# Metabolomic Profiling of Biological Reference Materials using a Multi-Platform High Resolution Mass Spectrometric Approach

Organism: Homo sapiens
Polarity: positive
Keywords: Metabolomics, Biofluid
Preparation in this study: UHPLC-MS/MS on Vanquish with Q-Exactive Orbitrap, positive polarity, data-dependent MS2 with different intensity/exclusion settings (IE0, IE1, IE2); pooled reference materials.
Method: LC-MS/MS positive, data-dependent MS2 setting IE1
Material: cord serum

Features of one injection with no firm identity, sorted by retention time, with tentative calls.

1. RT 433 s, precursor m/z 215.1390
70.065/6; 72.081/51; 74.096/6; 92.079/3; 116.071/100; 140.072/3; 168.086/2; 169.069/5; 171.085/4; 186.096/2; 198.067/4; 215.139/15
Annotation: [M+H]+ of C10H18N2O3; probably Valylproline, CC(C)C(N)C(=O)N1CCCC1C(=O)O or a near isomer. Class: Carboxylic acids and derivatives.
Structure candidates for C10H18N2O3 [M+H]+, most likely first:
- Valylproline, CC(C)C(N)C(=O)N1CCCC1C(=O)O 75%
- something else 25%
Peak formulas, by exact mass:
- 215.139 C10H19N2O3+ (precursor)
- 116.071 C5H10NO2+
- 74.096 C4H12N+
- 72.081 C4H10N+
- 70.065 C4H8N+

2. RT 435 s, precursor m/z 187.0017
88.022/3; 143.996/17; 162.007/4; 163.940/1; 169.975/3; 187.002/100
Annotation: Tentatively 8-chloroxanthine, O=c1[nH]c(=O)c2[nH]c(Cl)nc2[nH]1 (C5H3ClN4O2, [M+H]+).
Structure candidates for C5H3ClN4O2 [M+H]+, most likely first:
- 8-chloroxanthine, O=c1[nH]c(=O)c2[nH]c(Cl)nc2[nH]1 52%
- 8-chloro-1H-pyrazolo[1,5-a][1,3,5]triazine-2,4-dione, O=c1[nH]c(=O)n2ncc(Cl)c2[nH]1 4%
- something else 44%
Peak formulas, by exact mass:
- 187.002 C5H4ClN4O2+ (precursor)
- 143.996 C4H3ClN3O+

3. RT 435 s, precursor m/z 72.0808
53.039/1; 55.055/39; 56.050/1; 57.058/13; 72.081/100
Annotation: Composition C4H10N+; not identified further. May be an in-source fragment.
Peak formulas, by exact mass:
- 72.081 C4H10N+ (precursor)
- 55.055 C4H7+
